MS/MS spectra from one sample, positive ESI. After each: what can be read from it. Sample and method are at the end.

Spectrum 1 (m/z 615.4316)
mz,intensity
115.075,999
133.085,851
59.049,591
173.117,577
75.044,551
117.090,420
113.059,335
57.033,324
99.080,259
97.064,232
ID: Tentatively CC(O)COC(C)COC(C)COC(COCC(C)OCC(C)OC(C)CO)COCC(C)OCC(C)OC(C)CO or a related isomer (C30H62O12, [M+H]+). Retention time: 428 s.
Annotated peaks: 57.033 = C3H5O+ | 59.049 = C3H7O+ | 75.044 = C3H7O2+ | 97.064 = C6H9O+ | 99.080 = C6H11O+ | 113.059 = C6H9O2+ | 115.075 = C6H11O2+ | 117.090 = C6H13O2+ | 173.117 = C9H17O3+
Ranked candidates for C30H62O12 [M+H]+: 0.07 CC(O)COC(C)COC(C)COCC(COCC(C)OCC(C)OCC(C)O)OCC(C)OCC(C)OCC(C)O | 0.05 CC(CO)OCC(C)OCC(C)OCC(C)OCC(C)OCC(C)OCC(C)OCC(C)OCC(C)OCC(O)CO (in silico) | 0.04 COCCOCC(O)COC(C)COC(C)COC(C)COC(C)COC(C)COC(C)COC(C)COC(C)CO | 0.03 CC(O)COC(C)COC(C)COC(COCC(C)OCC(C)OC(C)CO)COCC(C)OCC(C)OC(C)CO | 0.81 something else

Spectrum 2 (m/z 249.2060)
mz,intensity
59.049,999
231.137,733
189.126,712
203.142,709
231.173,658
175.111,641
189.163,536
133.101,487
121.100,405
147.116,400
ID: Tentative composition C13H29O4+. The call may need more than this one scan. Retention time: 431 s.

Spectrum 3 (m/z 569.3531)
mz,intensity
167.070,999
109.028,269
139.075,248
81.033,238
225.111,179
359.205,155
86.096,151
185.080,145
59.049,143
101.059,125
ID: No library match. No formula scored well. Small ions: 109.028 C6H5O2+, 101.059 C5H9O2+, 86.096 C5H12N+, 81.033 C5H5O+, 59.049 C3H7O+. Retention time: 448 s.

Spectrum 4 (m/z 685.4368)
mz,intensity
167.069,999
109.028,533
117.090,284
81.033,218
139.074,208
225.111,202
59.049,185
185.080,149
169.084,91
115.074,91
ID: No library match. Formula candidates: C33H65O14+ (80% of fragment height). Top candidate: [M+H]+ of C33H64O14. Assuming C33H65O14+: main product ions: 225.111 C12H17O4+, 185.080 C9H13O4+, 169.084 C9H13O3+, 167.069 C9H11O3+, 139.074 C8H11O2+, 117.090 C6H13O2+, 115.074 C6H11O2+, 109.028 C6H5O2+, 81.033 C5H5O+, 59.049 C3H7O+. Retention time: 428 s.

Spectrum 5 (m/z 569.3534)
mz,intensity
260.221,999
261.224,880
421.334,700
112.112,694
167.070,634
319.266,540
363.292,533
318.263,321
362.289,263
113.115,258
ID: Tentative composition C27H53O12+. Another ion of the same compound would help confirm this. Retention time: 458 s.

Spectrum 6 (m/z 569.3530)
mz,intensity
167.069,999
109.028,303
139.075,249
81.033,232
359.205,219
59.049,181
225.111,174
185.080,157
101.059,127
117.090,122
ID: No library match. Formula candidates: C27H53O12+ (94% of fragment height). Top candidate: [M+H]+ of C27H52O12. Assuming C27H53O12+: assigned ions: 225.111 C12H17O4+, 185.080 C9H13O4+, 167.069 C9H11O3+, 139.075 C8H11O2+, 117.090 C6H13O2+, 109.028 C6H5O2+, 101.059 C5H9O2+, 81.033 C5H5O+, 59.049 C3H7O+. Retention time: 431 s.

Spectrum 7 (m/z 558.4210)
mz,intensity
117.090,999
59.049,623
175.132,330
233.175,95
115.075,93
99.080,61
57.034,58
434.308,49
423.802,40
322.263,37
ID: [M+NH4]+ of C27H56O10, probably PPG (9), CC(O)COC(C)COC(C)COC(C)COC(C)COC(C)COC(C)COC(C)COC(C)CO. Retention time: 466 s.
Annotated peaks: 57.034 = C3H5O+ | 59.049 = C3H7O+ | 99.080 = C6H11O+ | 115.075 = C6H11O2+ | 117.090 = C6H13O2+ | 175.132 = C9H19O3+
Ranked candidates for C27H56O10 [M+NH4]+: 0.84 PPG (9), CC(O)COC(C)COC(C)COC(C)COC(C)COC(C)COC(C)COC(C)COC(C)CO | 0.16 something else

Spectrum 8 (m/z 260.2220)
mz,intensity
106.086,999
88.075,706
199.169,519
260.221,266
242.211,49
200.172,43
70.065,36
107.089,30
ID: [M+H]+ of C14H29NO3, probably N,N-bis(2-hydroxyethyl)decanamide, CCCCCCCCCC(=O)N(CCO)CCO. Likely class: Fatty Acyls. Retention time: 439 s.
Annotated peaks: 88.075 = C4H10NO+ loss of C10H20O2 | 106.086 = C4H12NO2+ from *N(CCO)CCO | 199.169 = C12H23O2+ loss of C2H7NO | 242.211 = C14H28NO2+ loss of H2O | 260.221 = precursor
Ranked candidates for C14H29NO3 [M+H]+: 0.77 N,N-bis(2-hydroxyethyl)decanamide, CCCCCCCCCC(=O)N(CCO)CCO | 0.23 something else

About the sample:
Source given for the study: environmental samples
Mass spectrometer: LTQ Orbitrap Elite
Method: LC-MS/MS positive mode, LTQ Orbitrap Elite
Site: Tijuana River
Latitude and longitude as deposited: 32.55 N, 117.08 W
Setting: river water (Tijuana River)
Material: seawater or river water
Extract: PPL solid-phase extraction
Dataset: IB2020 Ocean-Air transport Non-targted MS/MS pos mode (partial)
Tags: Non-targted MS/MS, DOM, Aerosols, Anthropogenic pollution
